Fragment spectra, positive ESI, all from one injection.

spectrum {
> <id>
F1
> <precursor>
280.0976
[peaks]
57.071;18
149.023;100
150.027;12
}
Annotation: Low-mass fragments fit 57.071 C4H9+. Elutes at 10.6 min.

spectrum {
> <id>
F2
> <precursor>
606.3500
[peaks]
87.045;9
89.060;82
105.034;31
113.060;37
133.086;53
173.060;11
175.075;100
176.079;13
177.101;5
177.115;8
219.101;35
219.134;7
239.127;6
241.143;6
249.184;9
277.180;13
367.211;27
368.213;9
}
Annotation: Low-mass fragments fit 113.060 C6H9O2+, 89.060 C4H9O2+, 87.045 C4H7O2+. Elutes at 10.5 min.

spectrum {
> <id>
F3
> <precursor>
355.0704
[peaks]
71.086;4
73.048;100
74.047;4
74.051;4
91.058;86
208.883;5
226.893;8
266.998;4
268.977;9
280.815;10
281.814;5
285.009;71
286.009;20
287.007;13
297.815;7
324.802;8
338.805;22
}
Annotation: Reads as siloxane background ion. Elutes at 10.5 min.

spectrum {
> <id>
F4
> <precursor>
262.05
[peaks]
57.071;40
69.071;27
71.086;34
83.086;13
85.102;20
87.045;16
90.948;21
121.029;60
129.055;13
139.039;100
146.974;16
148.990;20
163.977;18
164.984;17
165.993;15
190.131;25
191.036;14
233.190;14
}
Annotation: Low-mass fragments fit 129.055 C6H9O3+, 87.045 C4H7O2+, 83.086 C6H11+, 71.086 C5H11+, 69.071 C5H9+, 57.071 C4H9+. Elutes at 10.5 min.

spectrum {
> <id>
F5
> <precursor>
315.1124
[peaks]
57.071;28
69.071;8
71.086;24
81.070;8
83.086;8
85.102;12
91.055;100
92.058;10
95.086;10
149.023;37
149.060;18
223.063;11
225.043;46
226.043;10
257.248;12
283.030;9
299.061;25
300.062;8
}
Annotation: Low-mass fragments fit 95.086 C7H11+, 91.055 C7H7+, 85.102 C6H13+, 83.086 C6H11+, 81.070 C6H9+, 71.086 C5H11+, 69.071 C5H9+. Elutes at 10.6 min.

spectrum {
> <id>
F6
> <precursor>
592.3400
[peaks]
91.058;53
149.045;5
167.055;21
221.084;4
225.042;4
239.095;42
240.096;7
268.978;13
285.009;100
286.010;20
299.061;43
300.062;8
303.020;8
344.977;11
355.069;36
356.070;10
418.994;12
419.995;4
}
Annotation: Reads as siloxane background ion. Elutes at 10.6 min.

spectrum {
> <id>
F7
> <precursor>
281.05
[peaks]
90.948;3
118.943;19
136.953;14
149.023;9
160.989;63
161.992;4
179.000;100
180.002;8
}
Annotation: Probably not a sample metabolite as such: iron adduct ion, FeC7H19N3O3S+. Elutes at 10.5 min.

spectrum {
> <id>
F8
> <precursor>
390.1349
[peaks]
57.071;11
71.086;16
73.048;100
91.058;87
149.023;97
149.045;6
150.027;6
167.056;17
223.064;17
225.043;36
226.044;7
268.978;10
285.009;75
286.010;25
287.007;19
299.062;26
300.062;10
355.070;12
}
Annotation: Reads as siloxane background ion. Elutes at 10.6 min.

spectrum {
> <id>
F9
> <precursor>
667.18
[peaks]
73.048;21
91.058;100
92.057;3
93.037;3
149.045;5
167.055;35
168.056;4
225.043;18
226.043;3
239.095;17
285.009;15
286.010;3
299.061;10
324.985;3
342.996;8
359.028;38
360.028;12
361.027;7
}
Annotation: Reads as siloxane background ion. Elutes at 10.4 min.

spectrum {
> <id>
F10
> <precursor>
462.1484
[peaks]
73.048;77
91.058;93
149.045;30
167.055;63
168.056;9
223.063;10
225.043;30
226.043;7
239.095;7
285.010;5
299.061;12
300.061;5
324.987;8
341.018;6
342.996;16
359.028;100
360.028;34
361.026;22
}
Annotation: Reads as siloxane background ion. Elutes at 10.6 min.

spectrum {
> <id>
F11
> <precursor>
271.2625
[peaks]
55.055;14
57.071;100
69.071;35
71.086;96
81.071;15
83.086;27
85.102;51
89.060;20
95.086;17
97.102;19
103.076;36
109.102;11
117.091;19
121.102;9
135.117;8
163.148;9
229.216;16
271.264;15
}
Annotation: Low-mass fragments fit 117.091 C6H13O2+, 103.076 C5H11O2+, 97.102 C7H13+, 89.060 C4H9O2+, 85.102 C6H13+, 83.086 C6H11+, 71.086 C5H11+, 69.071 C5H9+. Elutes at 10.4 min.

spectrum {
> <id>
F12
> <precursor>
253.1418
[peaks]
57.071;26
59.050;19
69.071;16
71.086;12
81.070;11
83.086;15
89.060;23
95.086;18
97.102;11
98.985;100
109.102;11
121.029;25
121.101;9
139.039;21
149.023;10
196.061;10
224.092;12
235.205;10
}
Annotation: Low-mass fragments fit 121.101 C9H13+, 109.102 C8H13+, 97.102 C7H13+, 95.086 C7H11+, 89.060 C4H9O2+, 83.086 C6H11+, 81.070 C6H9+, 71.086 C5H11+, 69.071 C5H9+, 59.050 C3H7O+, 57.071 C4H9+. Elutes at 10.6 min.

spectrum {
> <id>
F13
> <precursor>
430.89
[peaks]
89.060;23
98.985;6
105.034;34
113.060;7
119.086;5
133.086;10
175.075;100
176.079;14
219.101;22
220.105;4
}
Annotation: Low-mass fragments fit 113.060 C6H9O2+, 89.060 C4H9O2+. Elutes at 10.5 min.

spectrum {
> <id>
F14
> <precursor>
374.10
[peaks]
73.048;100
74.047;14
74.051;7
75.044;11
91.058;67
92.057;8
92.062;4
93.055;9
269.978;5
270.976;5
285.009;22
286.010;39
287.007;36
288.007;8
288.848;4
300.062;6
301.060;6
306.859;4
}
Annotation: Reads as metal adduct ion. Elutes at 10.5 min.

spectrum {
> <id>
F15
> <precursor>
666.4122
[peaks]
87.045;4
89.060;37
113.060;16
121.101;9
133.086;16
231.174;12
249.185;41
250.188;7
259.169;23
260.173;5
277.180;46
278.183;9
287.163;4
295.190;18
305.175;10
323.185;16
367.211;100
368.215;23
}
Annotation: Low-mass fragments fit 133.086 C6H13O3+, 121.101 C9H13+, 113.060 C6H9O2+, 89.060 C4H9O2+. Elutes at 10.6 min.

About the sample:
Species: Theonella swinhoei
Instrument: Q Exactive
Preparation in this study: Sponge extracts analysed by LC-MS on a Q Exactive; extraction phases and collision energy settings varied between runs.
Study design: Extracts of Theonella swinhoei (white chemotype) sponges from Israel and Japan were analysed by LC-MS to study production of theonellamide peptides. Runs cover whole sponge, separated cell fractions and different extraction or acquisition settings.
Project: Theonella swinhoei (white chemotype)
